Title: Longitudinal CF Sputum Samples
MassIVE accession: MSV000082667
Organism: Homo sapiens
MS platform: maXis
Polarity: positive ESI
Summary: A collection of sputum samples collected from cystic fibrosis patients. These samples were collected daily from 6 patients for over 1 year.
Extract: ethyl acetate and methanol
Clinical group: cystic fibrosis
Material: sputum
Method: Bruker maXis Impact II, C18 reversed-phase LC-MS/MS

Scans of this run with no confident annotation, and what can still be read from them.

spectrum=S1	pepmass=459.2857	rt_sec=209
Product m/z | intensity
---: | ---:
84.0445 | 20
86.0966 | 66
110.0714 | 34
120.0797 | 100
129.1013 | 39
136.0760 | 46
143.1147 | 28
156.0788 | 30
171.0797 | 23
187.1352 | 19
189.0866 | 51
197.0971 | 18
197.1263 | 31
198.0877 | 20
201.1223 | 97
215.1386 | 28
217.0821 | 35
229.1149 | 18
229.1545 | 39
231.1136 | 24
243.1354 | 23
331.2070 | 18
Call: Fragments with one fitting formula: 136.0760 C8H10NO+, 110.0714 C5H8N3+, 86.0966 C5H12N+, 84.0445 C4H6NO+. Often a marker: 136.0760 (tyrosine immonium), 110.0714 (histidine immonium), 86.0966 (leucine or isoleucine immonium); isomers are possible.

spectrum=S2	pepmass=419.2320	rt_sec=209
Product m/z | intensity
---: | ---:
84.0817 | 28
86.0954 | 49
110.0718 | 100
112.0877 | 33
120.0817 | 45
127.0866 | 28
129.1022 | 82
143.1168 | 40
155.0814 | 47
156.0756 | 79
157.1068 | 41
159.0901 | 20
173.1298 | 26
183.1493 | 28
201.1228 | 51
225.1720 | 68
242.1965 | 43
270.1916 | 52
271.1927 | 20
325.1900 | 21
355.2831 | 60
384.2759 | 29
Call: Fragments with one fitting formula: 155.0814 C7H11N2O2+, 129.1022 C6H13N2O+, 127.0866 C6H11N2O+.

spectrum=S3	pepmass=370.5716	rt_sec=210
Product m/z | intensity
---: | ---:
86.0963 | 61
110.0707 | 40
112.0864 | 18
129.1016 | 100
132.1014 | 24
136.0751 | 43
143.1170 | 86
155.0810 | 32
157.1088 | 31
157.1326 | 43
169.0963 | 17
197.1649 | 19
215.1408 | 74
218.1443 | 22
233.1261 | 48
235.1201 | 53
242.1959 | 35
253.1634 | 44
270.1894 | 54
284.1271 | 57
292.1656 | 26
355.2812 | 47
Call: Fragments with one fitting formula: 155.0810 C7H11N2O2+, 136.0751 C8H10NO+, 132.1014 C6H14NO2+, 129.1016 C6H13N2O+, 112.0864 C5H10N3+, 110.0707 C5H8N3+, 86.0963 C5H12N+. Often a marker: 136.0751 (tyrosine immonium), 110.0707 (histidine immonium), 86.0963 (leucine or isoleucine immonium); isomers are possible.

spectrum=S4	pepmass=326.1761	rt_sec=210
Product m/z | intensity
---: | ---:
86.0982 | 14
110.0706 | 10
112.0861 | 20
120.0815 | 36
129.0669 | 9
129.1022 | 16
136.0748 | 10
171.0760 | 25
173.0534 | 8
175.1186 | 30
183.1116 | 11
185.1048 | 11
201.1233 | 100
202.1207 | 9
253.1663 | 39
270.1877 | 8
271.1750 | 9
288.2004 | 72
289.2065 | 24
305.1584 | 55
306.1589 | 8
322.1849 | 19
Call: Fragments with one fitting formula: 129.1022 C6H13N2O+, 110.0706 C5H8N3+.

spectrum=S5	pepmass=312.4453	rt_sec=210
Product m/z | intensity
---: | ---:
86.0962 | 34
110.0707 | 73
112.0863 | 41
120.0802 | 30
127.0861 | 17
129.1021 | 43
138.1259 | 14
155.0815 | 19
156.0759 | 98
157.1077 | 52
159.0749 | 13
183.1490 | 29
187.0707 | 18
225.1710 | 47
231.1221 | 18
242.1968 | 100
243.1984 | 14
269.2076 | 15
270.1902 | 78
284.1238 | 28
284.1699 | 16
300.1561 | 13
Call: Fragments with one fitting formula: 112.0863 C5H10N3+, 110.0707 C5H8N3+, 86.0962 C5H12N+. Often a marker: 110.0707 (histidine immonium), 86.0962 (leucine or isoleucine immonium); isomers are possible.

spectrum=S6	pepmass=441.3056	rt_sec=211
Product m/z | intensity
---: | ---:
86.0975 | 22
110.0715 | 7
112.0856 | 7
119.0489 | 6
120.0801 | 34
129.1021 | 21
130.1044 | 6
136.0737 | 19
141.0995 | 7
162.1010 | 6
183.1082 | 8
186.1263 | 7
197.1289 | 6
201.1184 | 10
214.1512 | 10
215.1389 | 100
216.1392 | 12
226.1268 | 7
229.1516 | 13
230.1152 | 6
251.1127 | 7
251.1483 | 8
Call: Ion formula probably C22H41N4O5+. This scan alone may not settle the call.
Peak assignments: 110.0715 C5H8N3+; 119.0489 C8H7O+; 120.0801 C8H10N+; 129.1021 C6H13N2O+; 183.1082 C4H15N4O4+; 197.1289 C10H17N2O2+; 215.1389 C10H19N2O3+

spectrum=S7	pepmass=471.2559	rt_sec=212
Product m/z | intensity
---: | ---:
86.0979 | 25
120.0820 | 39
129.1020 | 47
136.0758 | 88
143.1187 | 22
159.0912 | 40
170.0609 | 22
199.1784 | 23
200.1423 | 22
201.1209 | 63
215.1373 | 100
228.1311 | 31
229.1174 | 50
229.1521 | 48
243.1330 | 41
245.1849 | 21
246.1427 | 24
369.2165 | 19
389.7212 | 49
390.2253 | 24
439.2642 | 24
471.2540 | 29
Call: Ion formula probably C20H35N6O7+. This spectrum alone may not be enough to confirm it.
Ranked candidates for C20H34N6O7 [M+H]+: CC(C)CC(NC(=O)C(CCC(N)=O)NC(=O)C1CCCN1C(=O)C(N)CC(N)=O)C(=O)O (in silico), p=6%; CCC(C)C(NC(=O)C(CCC(N)=O)NC(=O)C1CCCN1C(=O)C(N)CC(N)=O)C(=O)O (in silico), p=4%; not listed, p=90%
Peak assignments: 129.1020 C6H13N2O+; 136.0758 C8H10NO+; 159.0912 C10H11N2+; 200.1423 C14H18N+; 229.1174 C10H17N2O4+; 243.1330 C11H19N2O4+; 245.1849 C12H25N2O3+; 471.2540 precursor

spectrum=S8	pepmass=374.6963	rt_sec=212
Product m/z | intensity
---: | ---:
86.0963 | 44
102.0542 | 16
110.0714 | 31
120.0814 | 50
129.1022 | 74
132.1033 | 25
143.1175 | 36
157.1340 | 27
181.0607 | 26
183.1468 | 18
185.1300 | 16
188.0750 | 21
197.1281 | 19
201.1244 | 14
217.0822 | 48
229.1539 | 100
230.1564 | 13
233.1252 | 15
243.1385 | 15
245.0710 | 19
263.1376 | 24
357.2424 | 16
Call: Fragments with one fitting formula: 143.1175 C7H15N2O+, 129.1022 C6H13N2O+, 110.0714 C5H8N3+, 102.0542 C4H8NO2+, 86.0963 C5H12N+. Often a marker: 110.0714 (histidine immonium), 86.0963 (leucine or isoleucine immonium); isomers are possible.

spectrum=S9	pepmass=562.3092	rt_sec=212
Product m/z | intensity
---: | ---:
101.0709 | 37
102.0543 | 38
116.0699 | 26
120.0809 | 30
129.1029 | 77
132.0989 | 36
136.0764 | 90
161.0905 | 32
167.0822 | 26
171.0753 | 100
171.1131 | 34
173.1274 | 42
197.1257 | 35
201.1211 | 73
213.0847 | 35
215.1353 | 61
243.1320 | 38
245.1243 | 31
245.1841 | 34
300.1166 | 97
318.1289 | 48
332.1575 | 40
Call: Ion formula probably C24H44N5O10+.
Peak assignments: 101.0709 C4H9N2O+; 102.0543 C4H8NO2+; 116.0699 C5H10NO2+; 120.0809 C8H10N+; 129.1029 C6H13N2O+; 171.0753 C7H11N2O3+; 171.1131 C8H15N2O2+; 173.1274 C8H17N2O2+; 243.1320 C9H17N5O3+•; 245.1243 C9H17N4O4+; 318.1289 C12H20N3O7+; 332.1575 C14H24N2O7+•

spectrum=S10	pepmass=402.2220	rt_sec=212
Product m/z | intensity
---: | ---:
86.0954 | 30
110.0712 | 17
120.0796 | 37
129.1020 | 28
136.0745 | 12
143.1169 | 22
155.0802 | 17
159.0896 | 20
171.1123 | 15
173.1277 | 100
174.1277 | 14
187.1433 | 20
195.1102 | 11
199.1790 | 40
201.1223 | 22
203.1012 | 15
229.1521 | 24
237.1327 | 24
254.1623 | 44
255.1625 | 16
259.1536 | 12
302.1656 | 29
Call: Ion formula probably C18H32N3O7+. This scan alone may not settle the call.
Peak assignments: 86.0954 C5H12N+; 110.0712 C5H8N3+; 120.0796 C8H10N+; 129.1020 C6H13N2O+; 136.0745 C8H10NO+; 143.1169 C7H15N2O+; 171.1123 C8H15N2O2+; 173.1277 C8H17N2O2+; 174.1277 C12H16N+; 187.1433 C9H19N2O2+; 201.1223 C9H17N2O3+; 203.1012 C8H15N2O4+; 237.1327 C10H21O6+; 254.1623 C13H22N2O3+•; 259.1536 C13H23O5+

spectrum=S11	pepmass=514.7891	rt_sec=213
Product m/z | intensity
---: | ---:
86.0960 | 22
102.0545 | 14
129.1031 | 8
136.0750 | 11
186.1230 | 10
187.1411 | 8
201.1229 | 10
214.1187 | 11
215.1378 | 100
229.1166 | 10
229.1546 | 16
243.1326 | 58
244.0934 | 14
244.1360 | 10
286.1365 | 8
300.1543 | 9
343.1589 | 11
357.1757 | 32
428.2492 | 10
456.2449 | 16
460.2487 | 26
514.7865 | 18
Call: Fragments with one fitting formula: 136.0750 C8H10NO+, 102.0545 C4H8NO2+, 86.0960 C5H12N+. Often a marker: 86.0960 (leucine or isoleucine immonium); isomers are possible.

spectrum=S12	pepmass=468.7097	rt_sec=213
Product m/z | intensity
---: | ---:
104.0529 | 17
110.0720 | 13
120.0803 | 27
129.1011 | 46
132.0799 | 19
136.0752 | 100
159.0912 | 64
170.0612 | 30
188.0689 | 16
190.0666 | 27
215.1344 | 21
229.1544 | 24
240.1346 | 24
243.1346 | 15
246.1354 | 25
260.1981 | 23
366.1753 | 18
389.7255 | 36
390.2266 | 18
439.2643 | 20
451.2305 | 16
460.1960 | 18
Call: Fragments with one fitting formula: 159.0912 C10H11N2+, 136.0752 C8H10NO+, 120.0803 C8H10N+. Often a marker: 159.0912 (tryptophan immonium), 136.0752 (tyrosine immonium), 120.0803 (phenylalanine immonium); isomers are possible.

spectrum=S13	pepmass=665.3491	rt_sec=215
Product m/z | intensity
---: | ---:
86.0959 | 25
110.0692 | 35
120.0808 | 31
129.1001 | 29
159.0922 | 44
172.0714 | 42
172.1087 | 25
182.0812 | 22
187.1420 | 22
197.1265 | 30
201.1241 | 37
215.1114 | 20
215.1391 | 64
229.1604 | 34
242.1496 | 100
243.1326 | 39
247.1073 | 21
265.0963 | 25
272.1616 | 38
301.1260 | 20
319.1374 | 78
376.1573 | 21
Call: Fragments with one fitting formula: 172.0714 C6H10N3O3+, 120.0808 C8H10N+, 86.0959 C5H12N+. Often a marker: 120.0808 (phenylalanine immonium), 86.0959 (leucine or isoleucine immonium); isomers are possible.

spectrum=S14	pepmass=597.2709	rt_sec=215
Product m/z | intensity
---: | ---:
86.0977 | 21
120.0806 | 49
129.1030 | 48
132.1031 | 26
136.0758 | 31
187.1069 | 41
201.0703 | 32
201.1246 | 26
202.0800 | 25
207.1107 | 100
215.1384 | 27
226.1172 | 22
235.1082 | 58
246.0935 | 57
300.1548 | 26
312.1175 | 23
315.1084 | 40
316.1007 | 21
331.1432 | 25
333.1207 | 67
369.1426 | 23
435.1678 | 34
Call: Fragments with one fitting formula: 136.0758 C8H10NO+, 120.0806 C8H10N+. Often a marker: 136.0758 (tyrosine immonium), 120.0806 (phenylalanine immonium); isomers are possible.

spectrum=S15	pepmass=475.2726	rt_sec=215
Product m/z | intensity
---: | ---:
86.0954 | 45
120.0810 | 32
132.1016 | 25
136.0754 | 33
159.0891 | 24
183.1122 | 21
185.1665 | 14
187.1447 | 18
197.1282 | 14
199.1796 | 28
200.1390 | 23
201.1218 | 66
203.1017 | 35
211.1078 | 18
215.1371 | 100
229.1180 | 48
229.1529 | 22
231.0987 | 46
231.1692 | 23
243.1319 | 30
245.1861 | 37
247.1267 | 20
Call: Ion formula probably C21H39N4O8+.
Peak assignments: 86.0954 C5H12N+; 120.0810 C8H10N+; 132.1016 C6H14NO2+; 136.0754 C8H10NO+; 183.1122 C9H15N2O2+; 187.1447 C9H19N2O2+; 197.1282 C10H17N2O2+; 199.1796 C11H23N2O+; 200.1390 C9H18N3O2+; 203.1017 C8H15N2O4+; 211.1078 C10H15N2O3+; 229.1180 C10H17N2O4+; 231.1692 C11H23N2O3+; 245.1861 C12H25N2O3+
